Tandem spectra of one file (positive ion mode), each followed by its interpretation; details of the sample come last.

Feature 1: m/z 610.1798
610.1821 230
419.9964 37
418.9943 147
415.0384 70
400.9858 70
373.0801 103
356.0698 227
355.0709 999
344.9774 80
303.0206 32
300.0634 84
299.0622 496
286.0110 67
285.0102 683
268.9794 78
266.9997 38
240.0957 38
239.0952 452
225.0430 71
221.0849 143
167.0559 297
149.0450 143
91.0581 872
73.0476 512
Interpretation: Likely siloxane background ion. RT = 774 s

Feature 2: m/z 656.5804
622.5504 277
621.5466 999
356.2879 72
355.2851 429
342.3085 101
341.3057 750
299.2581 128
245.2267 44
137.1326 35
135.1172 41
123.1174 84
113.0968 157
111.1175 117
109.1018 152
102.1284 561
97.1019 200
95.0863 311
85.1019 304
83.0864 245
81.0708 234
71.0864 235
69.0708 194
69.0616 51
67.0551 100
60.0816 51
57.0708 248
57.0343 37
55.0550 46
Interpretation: Losses from the precursor: H2O + NH3 to 621.5466. Fragments: 621.5466 C39H73O5+, 355.2851 C21H39O4+, 341.3057 C21H41O3+. Ion formula probably C39H78NO6+. RT = 776 s

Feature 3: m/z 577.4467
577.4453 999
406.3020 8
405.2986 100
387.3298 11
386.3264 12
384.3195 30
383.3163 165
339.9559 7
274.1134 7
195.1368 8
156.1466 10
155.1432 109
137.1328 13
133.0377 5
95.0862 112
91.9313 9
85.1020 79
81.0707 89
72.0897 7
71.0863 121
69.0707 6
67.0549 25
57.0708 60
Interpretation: Assigned ions: 95.0862 C7H11+, 71.0863 C5H11+. Ion formula probably C33H62NaO6+. RT = 776 s

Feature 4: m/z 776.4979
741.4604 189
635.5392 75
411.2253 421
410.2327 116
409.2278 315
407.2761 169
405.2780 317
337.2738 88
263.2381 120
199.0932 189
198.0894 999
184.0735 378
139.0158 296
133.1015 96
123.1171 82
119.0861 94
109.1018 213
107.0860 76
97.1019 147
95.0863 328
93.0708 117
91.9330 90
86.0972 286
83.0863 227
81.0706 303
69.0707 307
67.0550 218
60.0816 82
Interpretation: Losses from the precursor: H2O + NH3 to 741.4604. Low-mass fragments fit 95.0863 C7H11+, 81.0706 C6H9+, 69.0707 C5H9+. RT = 776 s

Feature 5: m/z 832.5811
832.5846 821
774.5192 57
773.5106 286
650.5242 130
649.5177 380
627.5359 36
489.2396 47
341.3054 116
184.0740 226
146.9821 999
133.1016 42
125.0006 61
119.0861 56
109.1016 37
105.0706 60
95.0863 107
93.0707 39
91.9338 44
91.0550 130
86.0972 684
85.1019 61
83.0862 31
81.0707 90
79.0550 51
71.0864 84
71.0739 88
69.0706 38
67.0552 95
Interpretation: Losses from the precursor: C3H9N to 773.5106. Peaks explained: 773.5106 C43H75NaO8P+, 146.9821 C2H5NaO4P+, 86.0972 C5H12N+. Ion formula probably C46H84NNaO8P+. RT = 777 s

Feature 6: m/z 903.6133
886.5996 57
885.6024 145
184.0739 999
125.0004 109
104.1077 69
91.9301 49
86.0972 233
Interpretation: Losses from the precursor: H2O to 885.6024. Low-mass fragments fit 104.1077 C5H14NO+, 86.0972 C5H12N+. RT = 777 s

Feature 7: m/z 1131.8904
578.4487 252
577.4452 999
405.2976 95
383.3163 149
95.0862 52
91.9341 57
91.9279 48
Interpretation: Fragments: 405.2976 C23H42NaO4+, 95.0862 C7H11+. Ion formula probably C66H124NaO12+. Some main peaks are unassigned, so the spectrum may be mixed. RT = 779 s

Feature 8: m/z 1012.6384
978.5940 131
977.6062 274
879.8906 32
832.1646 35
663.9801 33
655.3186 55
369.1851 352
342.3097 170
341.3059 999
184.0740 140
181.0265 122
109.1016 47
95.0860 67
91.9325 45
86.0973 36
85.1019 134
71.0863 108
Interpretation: Losses from the precursor: H2O + NH3 to 977.6062. Low-mass fragments fit 95.0860 C7H11+, 85.1019 C6H13+, 71.0863 C5H11+. RT = 779 s

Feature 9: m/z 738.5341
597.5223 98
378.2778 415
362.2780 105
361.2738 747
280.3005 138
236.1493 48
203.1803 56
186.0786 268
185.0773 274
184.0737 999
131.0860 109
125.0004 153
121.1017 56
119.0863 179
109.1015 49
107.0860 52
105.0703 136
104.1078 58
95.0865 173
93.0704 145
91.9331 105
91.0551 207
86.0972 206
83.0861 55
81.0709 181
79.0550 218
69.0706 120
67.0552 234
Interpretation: Low-mass fragments fit 91.0551 C7H7+, 79.0550 C6H7+, 67.0552 C5H7+. RT = 780 s

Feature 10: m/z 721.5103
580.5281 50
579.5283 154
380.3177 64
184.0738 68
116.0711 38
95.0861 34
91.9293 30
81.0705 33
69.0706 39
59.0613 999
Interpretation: Ion formula probably C44H70N2O4P+. Another ion of the same compound would help confirm this. RT = 782 s

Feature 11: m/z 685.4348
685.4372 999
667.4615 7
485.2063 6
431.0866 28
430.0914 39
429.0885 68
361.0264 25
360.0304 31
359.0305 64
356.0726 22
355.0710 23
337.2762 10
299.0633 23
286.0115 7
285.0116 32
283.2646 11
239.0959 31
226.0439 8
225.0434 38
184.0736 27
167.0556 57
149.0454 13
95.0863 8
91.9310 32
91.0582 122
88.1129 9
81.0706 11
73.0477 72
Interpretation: Likely siloxane background ion. RT = 785 s

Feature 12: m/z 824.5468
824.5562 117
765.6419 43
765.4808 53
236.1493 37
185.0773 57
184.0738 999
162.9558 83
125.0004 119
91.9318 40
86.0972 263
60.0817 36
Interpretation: Ion formula probably C43H80NNaO10P+. Another ion of the same compound would help confirm this. RT = 785 s

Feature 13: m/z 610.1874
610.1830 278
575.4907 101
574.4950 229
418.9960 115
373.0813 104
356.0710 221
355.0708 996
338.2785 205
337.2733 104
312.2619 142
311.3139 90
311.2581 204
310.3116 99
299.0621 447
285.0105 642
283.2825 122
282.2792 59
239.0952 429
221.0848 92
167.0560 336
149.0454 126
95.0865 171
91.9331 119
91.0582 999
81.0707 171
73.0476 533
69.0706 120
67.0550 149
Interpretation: Likely siloxane background ion. RT = 786 s

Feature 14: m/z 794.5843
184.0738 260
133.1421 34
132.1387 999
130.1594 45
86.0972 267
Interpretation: Low-mass fragments fit 132.1387 C7H18NO+, 86.0972 C5H12N+. RT = 786 s

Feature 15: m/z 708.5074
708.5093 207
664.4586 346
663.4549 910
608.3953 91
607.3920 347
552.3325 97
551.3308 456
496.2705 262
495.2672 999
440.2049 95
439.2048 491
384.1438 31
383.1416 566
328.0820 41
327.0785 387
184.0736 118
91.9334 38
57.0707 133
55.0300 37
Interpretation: Losses from the precursor: C2H7N to 663.4549. Low-mass fragments fit 57.0707 C4H9+. RT = 787 s

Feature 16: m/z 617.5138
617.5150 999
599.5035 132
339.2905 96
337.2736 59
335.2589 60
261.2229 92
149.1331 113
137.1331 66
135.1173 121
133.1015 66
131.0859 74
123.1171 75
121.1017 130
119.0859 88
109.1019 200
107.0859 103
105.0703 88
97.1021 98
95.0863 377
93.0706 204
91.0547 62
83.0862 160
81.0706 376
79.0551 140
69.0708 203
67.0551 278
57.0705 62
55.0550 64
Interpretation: Losses from the precursor: H2O to 599.5035. Fragments: 109.1019 C8H13+, 95.0863 C7H11+, 93.0706 C7H9+, 81.0706 C6H9+, 69.0708 C5H9+, 67.0551 C5H7+. Ion formula probably C39H69O5+. RT = 787 s

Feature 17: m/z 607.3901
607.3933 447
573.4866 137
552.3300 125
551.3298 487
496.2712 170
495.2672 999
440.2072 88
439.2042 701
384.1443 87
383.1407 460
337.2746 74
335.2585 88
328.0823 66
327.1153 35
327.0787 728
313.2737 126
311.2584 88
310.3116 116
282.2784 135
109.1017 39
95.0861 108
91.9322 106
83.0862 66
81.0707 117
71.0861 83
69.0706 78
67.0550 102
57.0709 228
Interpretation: Losses from the precursor: C4H8 to 551.3298. Fragments: 495.2672 C30H40O4P+, 439.2042 C26H32O4P+, 327.0787 C18H16O4P+. Ion C38H56O4P+, likely [M+H]+ of C38H55O4P; structure open. Likely class: Organic phosphoric acids and derivatives. RT = 787 s.
Chance of each structure for C38H55O4P [M+H]+: 20% CC(C)(C)c1ccc(OP(=O)(Oc2ccc(C(C)(C)C)cc2C(C)(C)C)Oc2ccc(C(C)(C)C)cc2C(C)(C)C)cc1 (in silico) | 80% other

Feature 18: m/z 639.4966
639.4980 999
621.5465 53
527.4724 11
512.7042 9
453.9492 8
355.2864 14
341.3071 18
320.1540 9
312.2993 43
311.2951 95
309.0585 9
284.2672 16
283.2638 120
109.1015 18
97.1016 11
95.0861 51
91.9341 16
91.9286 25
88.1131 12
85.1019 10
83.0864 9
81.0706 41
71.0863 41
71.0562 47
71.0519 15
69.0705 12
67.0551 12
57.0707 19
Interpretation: Ion formula probably C39H68NaO5+. RT = 788 s

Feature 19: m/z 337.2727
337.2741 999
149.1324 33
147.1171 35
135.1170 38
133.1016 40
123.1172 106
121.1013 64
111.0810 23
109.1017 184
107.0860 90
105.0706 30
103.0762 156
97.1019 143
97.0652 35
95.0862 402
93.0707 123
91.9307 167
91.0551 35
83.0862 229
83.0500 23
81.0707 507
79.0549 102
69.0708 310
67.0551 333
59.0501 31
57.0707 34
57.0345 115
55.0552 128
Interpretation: Assigned ions: 95.0862 C7H11+, 81.0707 C6H9+, 67.0551 C5H7+. A weak lead: MG 18:2, C21H38O4, [M+H-H2O]+. RT = 788 s

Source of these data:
Organism or sample type: Homo sapiens
Acquired on: Q-Exactive
Preparation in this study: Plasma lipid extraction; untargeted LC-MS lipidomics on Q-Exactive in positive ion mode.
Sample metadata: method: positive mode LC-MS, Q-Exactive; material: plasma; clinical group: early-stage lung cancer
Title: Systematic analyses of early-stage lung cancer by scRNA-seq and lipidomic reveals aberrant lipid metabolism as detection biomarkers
